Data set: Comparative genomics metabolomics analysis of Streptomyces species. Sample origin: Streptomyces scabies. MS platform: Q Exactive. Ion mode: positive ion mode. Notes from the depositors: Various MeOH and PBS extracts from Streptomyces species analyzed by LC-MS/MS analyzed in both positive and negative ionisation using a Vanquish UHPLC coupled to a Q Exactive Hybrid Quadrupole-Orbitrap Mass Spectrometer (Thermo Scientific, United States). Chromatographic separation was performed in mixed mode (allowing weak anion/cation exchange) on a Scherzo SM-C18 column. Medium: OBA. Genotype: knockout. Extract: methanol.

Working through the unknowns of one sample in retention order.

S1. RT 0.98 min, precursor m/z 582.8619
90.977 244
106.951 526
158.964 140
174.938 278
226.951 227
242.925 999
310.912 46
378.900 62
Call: Reads as inorganic or metal-containing ion. (p = 0.80)

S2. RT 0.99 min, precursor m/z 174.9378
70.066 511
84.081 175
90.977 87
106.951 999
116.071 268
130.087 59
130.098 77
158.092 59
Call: Probably not a sample metabolite as such: salt cluster ion, C2H2O4Na2K+. (p = 0.91)

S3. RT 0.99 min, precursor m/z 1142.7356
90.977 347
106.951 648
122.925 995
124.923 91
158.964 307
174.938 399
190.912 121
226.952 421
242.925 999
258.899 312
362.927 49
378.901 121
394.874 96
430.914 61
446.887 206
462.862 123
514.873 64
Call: Probably not a sample metabolite as such: salt cluster ion, C16H16O32Na15K2+. (p = 0.82)

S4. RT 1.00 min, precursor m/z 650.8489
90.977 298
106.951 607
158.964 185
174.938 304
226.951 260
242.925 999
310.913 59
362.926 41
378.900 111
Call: Reads as inorganic or metal-containing ion. (p = 0.80)

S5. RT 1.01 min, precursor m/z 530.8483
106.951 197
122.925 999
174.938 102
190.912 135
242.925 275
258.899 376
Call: Reads as inorganic or metal-containing ion. (p = 0.80)

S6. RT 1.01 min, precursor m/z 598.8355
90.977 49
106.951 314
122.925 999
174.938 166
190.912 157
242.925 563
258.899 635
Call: Reads as inorganic or metal-containing ion. (p = 0.80)

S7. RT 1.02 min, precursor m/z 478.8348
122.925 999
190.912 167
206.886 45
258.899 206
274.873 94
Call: Reads as inorganic or metal-containing ion. (p = 0.80)

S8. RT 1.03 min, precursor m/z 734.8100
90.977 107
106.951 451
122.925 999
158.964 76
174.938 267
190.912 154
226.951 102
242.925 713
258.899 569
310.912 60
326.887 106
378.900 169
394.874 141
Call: Probably not a sample metabolite as such: salt cluster ion, C10O10F15Na4K2+. (p = 0.88)

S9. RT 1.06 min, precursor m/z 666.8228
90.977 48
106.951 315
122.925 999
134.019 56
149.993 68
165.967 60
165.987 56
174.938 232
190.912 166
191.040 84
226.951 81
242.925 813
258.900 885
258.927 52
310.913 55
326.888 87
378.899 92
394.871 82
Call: Reads as inorganic or metal-containing ion. (p = 0.80)

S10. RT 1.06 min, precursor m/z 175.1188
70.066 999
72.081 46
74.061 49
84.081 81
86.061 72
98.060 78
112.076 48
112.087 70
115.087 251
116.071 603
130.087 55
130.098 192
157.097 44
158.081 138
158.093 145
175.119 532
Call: Likely Arginine, NC(N)=NCCCC(N)C(=O)O (C6H14N4O2, [M+H]+). Class: Carboxylic acids and derivatives. (p = 0.81).
Ranked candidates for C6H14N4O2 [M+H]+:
  Arginine, NC(N)=NCCCC(N)C(=O)O: 0.81
  none of these: 0.19
Assigned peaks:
  175.119 C6H15N4O2+ precursor
  158.093 C6H12N3O2+ loss of NH3
  130.098 C5H12N3O+ loss of CH3NO
  116.071 C5H10NO2+ from *CCCC(N)C(=O)O
  115.087 C5H11N2O+ loss of CH4N2O
  112.087 C5H10N3+ loss of CH5NO2
  98.060 C5H8NO+ loss of CH7N3O
  86.061 C4H8NO+ loss of C2H7N3O
  84.081 C5H10N+ loss of CH5N3O2
  74.061 C3H8NO+ loss of C3H7N3O
  72.081 C4H10N+ loss of C2H5N3O2
  70.066 C4H8N+ loss of C2H7N3O2

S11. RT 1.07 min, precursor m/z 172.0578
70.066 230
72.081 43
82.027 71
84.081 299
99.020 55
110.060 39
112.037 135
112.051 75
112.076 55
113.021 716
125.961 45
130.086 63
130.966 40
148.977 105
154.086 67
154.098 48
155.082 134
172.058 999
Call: C5H11NNaO4+; most likely C5H11NO4 as [M+Na]+. No structure assigned. A better scan would help confirm this. (p = 0.91).
Assigned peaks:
  172.058 C5H11NNaO4+ precursor
  113.021 C3H6NaO3+ loss of C2H5NO
  112.037 C3H7NNaO2+ loss of C2H4O2
  82.027 C2H5NNaO+ loss of C3H6O3
  70.066 C4H8N+ loss of CH3NaO4

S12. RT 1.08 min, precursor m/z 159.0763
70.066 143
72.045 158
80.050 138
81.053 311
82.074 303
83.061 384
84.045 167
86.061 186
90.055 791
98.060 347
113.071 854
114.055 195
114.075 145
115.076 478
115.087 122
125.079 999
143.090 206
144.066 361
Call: Best ion formula, uncertain: C6H11N2O3+. (p = 0.63).
Assigned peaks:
  115.087 C5H11N2O+ loss of CO2
  114.055 C5H8NO2+ loss of CH3NO
  113.071 C5H9N2O+ loss of CH2O2
  98.060 C5H8NO+ loss of CH3NO2
  90.055 C3H8NO2+ loss of C3H3NO
  86.061 C4H8NO+ loss of C2H3NO2
  84.045 C4H6NO+ loss of C2H5NO2
  83.061 C4H7N2+ loss of C2H4O3
  80.050 C5H6N+ loss of CH5NO3
  72.045 C3H6NO+ loss of C3H5NO2
  70.066 C4H8N+ loss of C2H3NO3

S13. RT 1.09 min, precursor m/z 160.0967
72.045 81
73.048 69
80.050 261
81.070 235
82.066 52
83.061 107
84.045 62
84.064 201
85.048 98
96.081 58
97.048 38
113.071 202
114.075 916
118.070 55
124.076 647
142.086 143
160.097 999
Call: The ion is C7H14NO3+. A better scan would help confirm this.

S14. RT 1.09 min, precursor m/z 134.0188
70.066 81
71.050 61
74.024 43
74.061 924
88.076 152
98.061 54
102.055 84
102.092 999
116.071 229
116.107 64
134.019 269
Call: Not annotated.

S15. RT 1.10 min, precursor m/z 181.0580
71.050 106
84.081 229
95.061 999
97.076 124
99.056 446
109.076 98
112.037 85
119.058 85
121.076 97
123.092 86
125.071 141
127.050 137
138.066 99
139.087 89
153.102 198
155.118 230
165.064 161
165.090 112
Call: Best ion formula, uncertain: C6H10N2NaO3+. This ion alone may not settle the call. (p = 0.80).
Assigned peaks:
  127.050 C5H7N2O2+ loss of CH3NaO
  119.058 C5H8N2Na+ loss of CH2O3
  112.037 C3H7NNaO2+ loss of C3H3NO
  99.056 C4H7N2O+ loss of C2H3NaO2
  97.076 C5H9N2+ loss of CHNaO3
  95.061 C5H7N2+ loss of CH3NaO3
  84.081 C5H10N+ loss of CNNaO3
  71.050 C4H7O+ loss of C2H3N2NaO2
